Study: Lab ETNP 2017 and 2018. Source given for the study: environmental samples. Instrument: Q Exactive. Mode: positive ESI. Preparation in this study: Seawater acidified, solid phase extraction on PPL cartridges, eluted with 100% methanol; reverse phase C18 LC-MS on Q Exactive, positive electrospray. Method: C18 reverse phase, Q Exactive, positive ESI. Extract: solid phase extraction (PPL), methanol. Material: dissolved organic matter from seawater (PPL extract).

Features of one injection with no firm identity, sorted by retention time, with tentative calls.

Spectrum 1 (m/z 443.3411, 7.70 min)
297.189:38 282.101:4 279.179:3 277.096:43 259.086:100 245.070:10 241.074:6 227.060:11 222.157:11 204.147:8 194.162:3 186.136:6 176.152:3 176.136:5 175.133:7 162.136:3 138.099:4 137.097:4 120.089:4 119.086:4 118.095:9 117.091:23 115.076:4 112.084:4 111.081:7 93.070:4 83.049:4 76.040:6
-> Tentative composition C21H48NO8+. The selected precursor is its M+1 isotope peak.

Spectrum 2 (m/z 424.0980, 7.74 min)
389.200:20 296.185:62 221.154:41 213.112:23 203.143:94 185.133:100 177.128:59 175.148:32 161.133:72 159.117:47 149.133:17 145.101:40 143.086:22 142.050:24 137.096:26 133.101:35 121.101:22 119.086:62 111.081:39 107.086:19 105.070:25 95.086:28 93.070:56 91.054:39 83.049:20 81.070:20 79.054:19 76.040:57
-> By mass alone: 161.133 C12H17+, 159.117 C12H15+, 149.133 C11H17+, 145.101 C11H13+, 143.086 C11H11+, 142.050 C6H8NO3+, 137.096 C9H13O+, 133.101 C10H13+, 121.101 C9H13+, 119.086 C9H11+, 111.081 C7H11O+, 107.086 C8H11+, 105.070 C8H9+, 95.086 C7H11+, 93.070 C7H9+, 91.054 C7H7+, 83.049 C5H7O+, 81.070 C6H9+, 79.054 C6H7+, 76.040 C2H6NO2+.

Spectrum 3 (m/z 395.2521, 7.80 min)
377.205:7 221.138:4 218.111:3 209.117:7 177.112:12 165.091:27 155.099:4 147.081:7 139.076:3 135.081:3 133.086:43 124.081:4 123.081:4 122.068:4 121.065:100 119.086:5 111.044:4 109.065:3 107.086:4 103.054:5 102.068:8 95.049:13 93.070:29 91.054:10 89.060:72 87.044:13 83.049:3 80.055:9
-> By mass alone: 165.091 C10H13O2+, 133.086 C6H13O3+, 121.065 C8H9O+, 95.049 C6H7O+, 93.070 C7H9+, 91.054 C7H7+, 89.060 C4H9O2+, 87.044 C4H7O2+.

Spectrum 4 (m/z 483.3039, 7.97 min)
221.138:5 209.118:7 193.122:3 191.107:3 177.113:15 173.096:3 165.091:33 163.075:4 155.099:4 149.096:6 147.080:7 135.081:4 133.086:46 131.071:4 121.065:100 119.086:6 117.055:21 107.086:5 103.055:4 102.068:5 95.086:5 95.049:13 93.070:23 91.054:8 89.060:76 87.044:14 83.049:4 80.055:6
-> By mass alone: 165.091 C10H13O2+, 149.096 C10H13O+, 133.086 C6H13O3+, 121.065 C8H9O+, 119.086 C9H11+, 117.055 C5H9O3+, 95.049 C6H7O+, 93.070 C7H9+, 91.054 C7H7+, 89.060 C4H9O2+, 87.044 C4H7O2+.

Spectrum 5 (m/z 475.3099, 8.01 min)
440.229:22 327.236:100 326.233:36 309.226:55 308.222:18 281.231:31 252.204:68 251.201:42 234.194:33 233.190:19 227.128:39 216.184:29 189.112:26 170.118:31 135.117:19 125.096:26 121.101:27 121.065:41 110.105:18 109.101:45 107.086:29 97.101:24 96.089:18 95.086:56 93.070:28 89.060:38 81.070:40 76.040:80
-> Ion C24H44NO8+, likely [M+H]+ of C24H43NO8; structure open. The selected precursor is its M+1 isotope peak.

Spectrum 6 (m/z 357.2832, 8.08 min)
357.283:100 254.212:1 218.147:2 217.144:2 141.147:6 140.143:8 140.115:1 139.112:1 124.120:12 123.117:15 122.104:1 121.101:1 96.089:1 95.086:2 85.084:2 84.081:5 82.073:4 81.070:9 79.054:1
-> Ion C20H38NO4+, likely [M+H]+ of C20H37NO4; structure open. The selected precursor is its M+1 isotope peak.

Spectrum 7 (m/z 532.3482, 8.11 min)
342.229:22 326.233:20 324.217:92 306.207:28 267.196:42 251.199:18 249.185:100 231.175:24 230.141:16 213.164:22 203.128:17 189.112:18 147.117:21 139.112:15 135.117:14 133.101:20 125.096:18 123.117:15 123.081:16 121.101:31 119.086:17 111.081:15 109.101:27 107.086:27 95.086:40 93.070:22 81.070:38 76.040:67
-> Tentative composition C27H50NO9+.
Peaks: 342.229 C18H32NO5+; 326.233 C18H32NO4+; 324.217 C18H30NO4+; 267.196 C16H27O3+; 249.185 C16H25O2+; 231.175 C16H23O+; 213.164 C16H21+; 203.128 C10H19O4+; 189.112 C9H17O4+; 147.117 C11H15+; 139.112 C9H15O+; 135.117 C10H15+; 133.101 C10H13+; 125.096 C8H13O+; 123.117 C9H15+; 123.081 C8H11O+; 121.101 C9H13+; 119.086 C9H11+; 111.081 C7H11O+; 109.101 C8H13+; 107.086 C8H11+; 95.086 C7H11+; 93.070 C7H9+; 81.070 C6H9+

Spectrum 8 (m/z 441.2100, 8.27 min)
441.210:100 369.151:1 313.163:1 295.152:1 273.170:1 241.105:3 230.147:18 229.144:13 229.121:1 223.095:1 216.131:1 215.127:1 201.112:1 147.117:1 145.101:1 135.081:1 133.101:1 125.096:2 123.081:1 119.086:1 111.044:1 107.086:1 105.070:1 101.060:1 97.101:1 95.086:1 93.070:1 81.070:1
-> Tentative composition C20H34NaO9+. Another ion of the same compound would help confirm this.
